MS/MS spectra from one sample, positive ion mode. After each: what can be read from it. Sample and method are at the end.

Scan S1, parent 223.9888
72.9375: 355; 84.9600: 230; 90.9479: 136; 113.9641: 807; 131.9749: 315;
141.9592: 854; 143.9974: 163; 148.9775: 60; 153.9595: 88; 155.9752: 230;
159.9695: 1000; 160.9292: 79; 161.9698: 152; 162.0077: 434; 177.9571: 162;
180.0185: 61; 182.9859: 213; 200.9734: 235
Likely inorganic or metal-containing ion. RT 2.6 min.

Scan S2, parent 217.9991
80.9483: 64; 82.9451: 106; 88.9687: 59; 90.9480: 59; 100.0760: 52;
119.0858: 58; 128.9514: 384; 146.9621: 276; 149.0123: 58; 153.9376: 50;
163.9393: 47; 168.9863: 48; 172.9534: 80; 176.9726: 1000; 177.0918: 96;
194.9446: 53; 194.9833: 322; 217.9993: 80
Likely inorganic or metal-containing ion. RT 2.7 min.

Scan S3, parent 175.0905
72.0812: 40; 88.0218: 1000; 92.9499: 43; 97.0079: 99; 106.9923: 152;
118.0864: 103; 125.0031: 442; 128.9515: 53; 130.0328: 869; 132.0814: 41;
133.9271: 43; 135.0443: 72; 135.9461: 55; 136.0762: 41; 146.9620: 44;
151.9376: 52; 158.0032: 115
Precursor loses C2H7N to 130.0328. RT 2.7 min.

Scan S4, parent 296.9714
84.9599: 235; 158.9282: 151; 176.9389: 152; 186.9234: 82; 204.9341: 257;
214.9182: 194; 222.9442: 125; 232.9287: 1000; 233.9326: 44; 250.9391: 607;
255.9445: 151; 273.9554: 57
Likely inorganic or metal-containing ion. RT 2.8 min.

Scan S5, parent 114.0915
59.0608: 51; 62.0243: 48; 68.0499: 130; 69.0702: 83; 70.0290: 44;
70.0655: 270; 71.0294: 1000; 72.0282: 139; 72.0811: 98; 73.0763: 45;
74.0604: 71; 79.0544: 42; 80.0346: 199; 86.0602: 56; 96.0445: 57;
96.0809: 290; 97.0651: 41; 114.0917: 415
Ion C6H12NO+, likely [M+H]+ of C6H11NO; structure open. RT 2.8 min.

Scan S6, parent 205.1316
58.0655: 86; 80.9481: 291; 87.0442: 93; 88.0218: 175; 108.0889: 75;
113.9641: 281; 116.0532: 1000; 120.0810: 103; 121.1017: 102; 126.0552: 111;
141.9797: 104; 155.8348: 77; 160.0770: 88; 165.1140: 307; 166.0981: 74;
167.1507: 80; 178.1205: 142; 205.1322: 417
Ion formula C10H18N2NaO+; adduct and structure open. This ion alone may not settle the call. Some main peaks are unassigned, so the spectrum may be mixed. RT 2.9 min.

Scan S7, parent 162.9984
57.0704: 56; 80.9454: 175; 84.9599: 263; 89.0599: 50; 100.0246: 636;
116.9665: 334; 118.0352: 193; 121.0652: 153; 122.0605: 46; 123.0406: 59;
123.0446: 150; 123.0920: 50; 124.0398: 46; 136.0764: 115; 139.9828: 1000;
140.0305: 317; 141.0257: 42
Likely inorganic or metal-containing ion. RT 2.9 min.

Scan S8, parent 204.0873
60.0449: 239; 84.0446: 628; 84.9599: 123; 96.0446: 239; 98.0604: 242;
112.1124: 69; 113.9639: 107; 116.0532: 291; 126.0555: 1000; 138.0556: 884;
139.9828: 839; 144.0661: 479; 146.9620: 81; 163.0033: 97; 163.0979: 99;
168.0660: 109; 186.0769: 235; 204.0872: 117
Likely N-acetylglucosamine, CC(=O)NC1C(O)OC(CO)C(O)C1O or a close isomer (C8H15NO6, [M+H-H2O]+). Class: Organooxygen compounds. This scan alone may not settle the call. RT 3.0 min.
Assigned peaks: 60.0449 = C2H6NO+; 84.0446 = C4H6NO+; 96.0446 = C5H6NO+; 98.0604 = C5H8NO+; 126.0555 = C6H8NO2+ (C2H6O3 lost); 138.0556 = C7H8NO2+ (CH6O3 lost); 144.0661 = C6H10NO3+ (C2H4O2 lost); 168.0660 = C8H10NO3+ (2 H2O lost); 186.0769 = C8H12NO4+ (H2O lost); 204.0872 = precursor
Chance of each structure for C8H15NO6 [M+H-H2O]+: N-acetylglucosamine, CC(=O)NC1C(O)OC(CO)C(O)C1O (0.41); N-Acetyl-D-Mannosamine, CC(=O)NC(C=O)C(O)C(O)C(O)CO (0.04); something else (0.55)

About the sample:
Mass spectrometer: Q-Exactive
Run type: blank
Project: assorted dataset
